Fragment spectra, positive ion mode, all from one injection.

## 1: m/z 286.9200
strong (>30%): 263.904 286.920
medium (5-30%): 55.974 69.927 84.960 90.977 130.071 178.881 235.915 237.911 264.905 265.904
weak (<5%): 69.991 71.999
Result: Reads as inorganic or metal-containing ion. Observed at 0.1 min.

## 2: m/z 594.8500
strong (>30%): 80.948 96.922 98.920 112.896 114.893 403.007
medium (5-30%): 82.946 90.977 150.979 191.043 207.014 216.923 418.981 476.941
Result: Reads as inorganic or metal-containing ion. This scan alone may not settle the call. Observed at 0.3 min.

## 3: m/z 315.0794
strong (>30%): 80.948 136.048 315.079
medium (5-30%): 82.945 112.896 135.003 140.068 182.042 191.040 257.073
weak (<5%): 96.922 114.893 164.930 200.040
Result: Likely EDTA, O=C(O)CN(CCN(CC(=O)O)CC(=O)O)CC(=O)O (C10H16N2O8, [M+Na]+). Observed at 0.3 min.
Structure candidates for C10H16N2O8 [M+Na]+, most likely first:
  EDTA, O=C(O)CN(CCN(CC(=O)O)CC(=O)O)CC(=O)O 82%
  O=CC(O)N(CCN(CC(=O)O)CC(=O)O)CC(=O)O 3%
  not listed 15%
Peak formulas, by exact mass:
  m/z 315.079 precursor
  m/z 257.073 C8H14N2NaO6+ (loss of C2H2O2)
  m/z 200.040 C4H10NO8+
  m/z 182.042 C6H9NNaO4+
  m/z 140.068 C5H11NNaO2+
  m/z 135.003 C2H3N2O5+

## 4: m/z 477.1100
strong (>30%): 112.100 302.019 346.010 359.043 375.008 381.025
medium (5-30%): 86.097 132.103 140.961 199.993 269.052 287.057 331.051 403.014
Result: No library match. No formula scored well. Losses from the precursor: C6H10O4 to 331.051. By mass alone: 86.097 C5H12N+. Commonly read as 86.097 (leucine or isoleucine immonium), though other structures fit. Observed at 0.4 min.

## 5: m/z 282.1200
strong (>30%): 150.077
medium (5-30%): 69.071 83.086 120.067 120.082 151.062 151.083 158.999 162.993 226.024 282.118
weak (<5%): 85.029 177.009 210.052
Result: Ion formula probably C11H16N5O4+. Observed at 0.5 min.
Peak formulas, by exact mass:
  m/z 282.118 precursor
  m/z 151.062 C6H7N4O+
  m/z 150.077 C6H8N5+
  m/z 83.086 C6H11+
  m/z 69.071 C5H9+

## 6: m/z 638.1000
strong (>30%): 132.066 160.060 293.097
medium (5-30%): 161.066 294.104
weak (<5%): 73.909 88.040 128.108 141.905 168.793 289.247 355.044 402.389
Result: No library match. Tentative formulas, best first: C26H24NO18+, score 0.39. By mass alone: 132.066 C5H10NO3+. Observed at 0.5 min.

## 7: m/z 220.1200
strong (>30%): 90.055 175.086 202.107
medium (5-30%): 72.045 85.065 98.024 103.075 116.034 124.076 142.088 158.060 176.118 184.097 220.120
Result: Ion formula probably C10H14N5O+. This scan alone may not settle the call. Observed at 0.5 min.

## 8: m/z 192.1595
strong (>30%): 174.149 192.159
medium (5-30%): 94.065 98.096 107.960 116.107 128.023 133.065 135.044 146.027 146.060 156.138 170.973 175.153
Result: [M+H]+ of C9H21NO3; best candidate, uncertain: Triisopropanolamine, CC(O)CN(CC(C)O)CC(C)O. Observed at 0.5 min.
Structure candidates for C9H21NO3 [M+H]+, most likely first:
  Triisopropanolamine, CC(O)CN(CC(C)O)CC(C)O 59%
  not listed 41%
Peak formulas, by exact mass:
  m/z 192.159 precursor
  m/z 174.149 C9H20NO2+ (loss of H2O)
  m/z 156.138 C9H18NO+ (loss of 2 H2O)
  m/z 116.107 C6H14NO+ (loss of C3H8O2)
  m/z 98.096 C6H12N+ (loss of C3H10O3)
  m/z 94.065 C6H8N+ (loss of C3H14O3)

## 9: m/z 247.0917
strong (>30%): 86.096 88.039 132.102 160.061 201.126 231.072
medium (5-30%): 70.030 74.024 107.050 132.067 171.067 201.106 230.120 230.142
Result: Composition C9H15N2O6+; not identified further. This scan alone may not settle the call. Observed at 0.6 min.
Structure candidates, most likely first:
  O=C(O)CN(CO)CCN(CC(=O)O)CC(=O)O as [M+H-H2O]+ 24%
  NC(CC(=O)O)C(=O)N1CC(O)CC1C(=O)O as [M+H]+ 4%
  not listed 72%
Peak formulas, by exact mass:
  m/z 160.061 C6H10NO4+ (loss of C3H5NO2)
  m/z 132.102 C6H14NO2+
  m/z 132.067 C8H8N2+•
  m/z 88.039 C3H6NO2+
  m/z 86.096 C5H12N+
  m/z 74.024 C2H4NO2+
  m/z 70.030 C3H4NO+

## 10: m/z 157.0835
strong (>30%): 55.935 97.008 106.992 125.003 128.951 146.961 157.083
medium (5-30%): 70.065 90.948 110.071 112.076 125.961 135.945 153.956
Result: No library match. No formula scored well. Observed at 0.6 min.

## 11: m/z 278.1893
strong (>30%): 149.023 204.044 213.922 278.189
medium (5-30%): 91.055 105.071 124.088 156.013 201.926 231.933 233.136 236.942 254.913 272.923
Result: Composition C20H24N+; not identified further. Much of the strong signal is not assigned to this ion. Observed at 0.8 min.

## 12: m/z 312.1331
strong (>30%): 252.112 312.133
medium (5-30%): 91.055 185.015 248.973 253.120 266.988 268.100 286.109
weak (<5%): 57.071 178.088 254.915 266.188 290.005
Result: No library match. Tentative formulas, best first: C17H18N3O3+, score 0.12. Losses from the precursor: C2H4O2 to 252.112. By mass alone: 91.055 C7H7+. Observed at 1.0 min.

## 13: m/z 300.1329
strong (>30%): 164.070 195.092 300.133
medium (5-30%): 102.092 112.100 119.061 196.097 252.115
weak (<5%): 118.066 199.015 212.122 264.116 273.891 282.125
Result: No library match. Tentative formulas, best first: C16H18N3O3+, score 0.68. Top candidate: [M+H]+ of C16H17N3O3. Assuming C16H18N3O3+: assigned ions: 282.125 C16H16N3O2+, 195.092 C13H11N2+, 164.070 C9H10NO2+, 118.066 C8H8N+, 102.092 C5H12NO+. Observed at 1.0 min.

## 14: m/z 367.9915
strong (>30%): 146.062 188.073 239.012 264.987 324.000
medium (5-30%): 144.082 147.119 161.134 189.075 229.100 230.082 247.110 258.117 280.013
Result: Reads as metal adduct ion. This scan alone may not settle the call. Observed at 1.0 min.

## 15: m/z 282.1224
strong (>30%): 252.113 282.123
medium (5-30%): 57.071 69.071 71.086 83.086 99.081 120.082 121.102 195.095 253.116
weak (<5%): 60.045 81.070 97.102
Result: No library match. Tentative formulas, best first: C16H16N3O2+, score 0.17. Losses from the precursor: CH2O to 252.113. By mass alone: 99.081 C6H11O+, 83.086 C6H11+, 71.086 C5H11+, 69.071 C5H9+, 57.071 C4H9+. Observed at 1.1 min.

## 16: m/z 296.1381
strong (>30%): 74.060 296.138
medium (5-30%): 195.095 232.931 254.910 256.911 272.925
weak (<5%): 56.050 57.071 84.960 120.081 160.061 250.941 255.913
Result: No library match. No formula scored well. By mass alone: 120.081 C8H10N+, 74.060 C3H8NO+, 57.071 C4H9+, 56.050 C3H6N+. Observed at 1.3 min.

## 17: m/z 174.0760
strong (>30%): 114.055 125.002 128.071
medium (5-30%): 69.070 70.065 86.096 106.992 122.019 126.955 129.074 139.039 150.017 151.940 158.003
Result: C7H12NO4+; most likely C7H11NO4 as [M+H]+. No structure assigned. Observed at 1.4 min.
Peak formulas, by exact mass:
  m/z 139.039 C7H7O3+ (loss of H2O + NH3)
  m/z 128.071 C6H10NO2+ (loss of CH2O2)
  m/z 114.055 C5H8NO2+ (loss of C2H4O2)
  m/z 86.096 C5H12N+ (loss of C2O4)
  m/z 70.065 C4H8N+
  m/z 69.070 C5H9+

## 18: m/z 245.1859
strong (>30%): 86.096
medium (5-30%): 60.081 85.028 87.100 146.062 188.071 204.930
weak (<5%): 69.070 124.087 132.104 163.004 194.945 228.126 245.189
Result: [M+H]+ of C12H24N2O3; a weak lead is H-Leu-Ile-OH, CCC(C)C(NC(=O)C(N)CC(C)C)C(=O)O or something close to it. Class: Carboxylic acids and derivatives. This scan alone may not settle the call. Observed at 1.6 min.
Structure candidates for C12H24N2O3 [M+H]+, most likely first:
  Leucylleucine, CC(C)CC(N)C(=O)NC(CC(C)C)C(=O)O 16%
  H-Leu-Ile-OH, CCC(C)C(NC(=O)C(N)CC(C)C)C(=O)O 5%
  not listed 79%
Peak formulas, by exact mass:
  m/z 245.189 precursor
  m/z 86.096 C5H12N+
  m/z 85.028 C4H5O2+
  m/z 60.081 C3H10N+

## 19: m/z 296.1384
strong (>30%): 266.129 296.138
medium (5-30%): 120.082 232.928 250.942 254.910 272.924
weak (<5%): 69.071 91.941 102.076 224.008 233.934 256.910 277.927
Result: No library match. No formula scored well. Losses from the precursor: CH2O to 266.129. By mass alone: 120.082 C8H10N+, 69.071 C5H9+. Commonly read as 120.082 (phenylalanine immonium), though other structures fit. Observed at 1.7 min.

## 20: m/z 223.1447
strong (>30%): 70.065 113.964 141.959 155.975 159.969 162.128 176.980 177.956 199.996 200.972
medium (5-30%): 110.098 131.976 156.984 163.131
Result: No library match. No formula scored well. By mass alone: 162.128 C11H16N+, 70.065 C4H8N+. Commonly read as 70.065 (proline immonium), though other structures fit. Observed at 1.8 min.

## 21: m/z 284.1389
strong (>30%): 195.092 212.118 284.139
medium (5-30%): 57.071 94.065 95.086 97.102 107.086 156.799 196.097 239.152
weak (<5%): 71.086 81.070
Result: Composition C16H18N3O2+; not identified further. This scan alone may not settle the call. Observed at 1.8 min.
Peak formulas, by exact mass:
  m/z 284.139 precursor
  m/z 212.118 C13H14N3+ (loss of C3H4O2)
  m/z 195.092 C13H11N2+ (loss of C3H7NO2)
  m/z 107.086 C8H11+
  m/z 95.086 C7H11+
  m/z 94.065 C6H8N+
  m/z 81.070 C6H9+
  m/z 71.086 C5H11+
  m/z 57.071 C4H9+

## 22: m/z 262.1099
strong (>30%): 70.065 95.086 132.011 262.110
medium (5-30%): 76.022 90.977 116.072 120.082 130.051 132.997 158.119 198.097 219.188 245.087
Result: C11H20NO4S+; most likely C11H19NO4S as [M+H]+. No structure assigned. Observed at 1.8 min.
Structure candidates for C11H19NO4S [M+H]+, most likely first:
  O=C(O)CCCCCCC1NC(C(=O)O)CS1 (in silico) 19%
  not listed 81%
Peak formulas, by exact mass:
  m/z 262.110 precursor
  m/z 132.011 C4H6NO2S+
  m/z 95.086 C7H11+
  m/z 76.022 C2H6NS+
  m/z 70.065 C4H8N+

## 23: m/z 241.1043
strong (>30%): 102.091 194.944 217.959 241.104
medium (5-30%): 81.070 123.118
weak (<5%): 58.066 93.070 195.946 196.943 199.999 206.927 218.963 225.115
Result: Ion formula probably C10H18NaO5+. Another ion of the same compound would help confirm this. Observed at 2.1 min.

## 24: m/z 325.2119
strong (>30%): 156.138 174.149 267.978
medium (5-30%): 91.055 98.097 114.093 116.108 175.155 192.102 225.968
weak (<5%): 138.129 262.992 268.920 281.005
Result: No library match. No formula scored well. By mass alone: 98.097 C6H12N+, 91.055 C7H7+. Observed at 2.1 min.

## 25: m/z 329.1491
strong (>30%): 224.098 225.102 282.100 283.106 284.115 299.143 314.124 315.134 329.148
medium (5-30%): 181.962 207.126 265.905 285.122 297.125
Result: Ion formula probably C18H21N2O4+. Observed at 2.1 min.
Peak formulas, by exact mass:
  m/z 329.148 precursor
  m/z 315.134 C17H19N2O4+ (loss of CH2)
  m/z 314.124 C17H18N2O4+•
  m/z 297.125 C17H17N2O3+ (loss of CH4O)
  m/z 285.122 C16H17N2O3+ (loss of C2H4O)
  m/z 284.115 C16H16N2O3+•
  m/z 283.106 C16H15N2O3+ (loss of C2H6O)
  m/z 282.100 C16H14N2O3+•
  m/z 225.102 C14H13N2O+

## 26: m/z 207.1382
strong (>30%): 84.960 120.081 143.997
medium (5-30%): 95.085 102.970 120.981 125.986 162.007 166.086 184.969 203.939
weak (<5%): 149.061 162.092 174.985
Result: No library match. No formula scored well. By mass alone: 95.085 C7H11+. Observed at 2.2 min.

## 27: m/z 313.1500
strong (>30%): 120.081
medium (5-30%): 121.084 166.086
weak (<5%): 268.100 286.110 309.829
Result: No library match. Tentative formulas, best first: C13H21N4O5+, score 0.21. By mass alone: 120.081 C8H10N+. Commonly read as 120.081 (phenylalanine immonium), though other structures fit. Observed at 2.2 min.

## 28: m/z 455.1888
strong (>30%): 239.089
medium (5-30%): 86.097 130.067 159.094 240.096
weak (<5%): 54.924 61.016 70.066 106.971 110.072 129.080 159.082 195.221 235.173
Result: Likely Lactone G (AA-DEG), O=C1CCCCC(=O)OCCOCCO1 (C10H16O5, [2M+Na]+). Another ion of the same compound would help confirm this. Observed at 2.3 min.
Peak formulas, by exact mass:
  m/z 239.089 C10H16NaO5+

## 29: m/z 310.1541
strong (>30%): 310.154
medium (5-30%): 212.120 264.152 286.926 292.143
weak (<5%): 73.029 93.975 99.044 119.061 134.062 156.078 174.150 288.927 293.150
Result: Ion formula probably C18H20N3O2+. Observed at 2.3 min.

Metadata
Source: Homo sapiens
Mass spectrometer: Q Exactive
Study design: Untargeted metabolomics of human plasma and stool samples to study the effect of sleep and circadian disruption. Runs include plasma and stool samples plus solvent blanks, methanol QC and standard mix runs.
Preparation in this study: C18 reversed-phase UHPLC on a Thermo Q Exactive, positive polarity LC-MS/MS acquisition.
Method: C18 RP-UHPLC, positive mode, Q Exactive
Material: blood plasma
Study: ONR HumanStudy
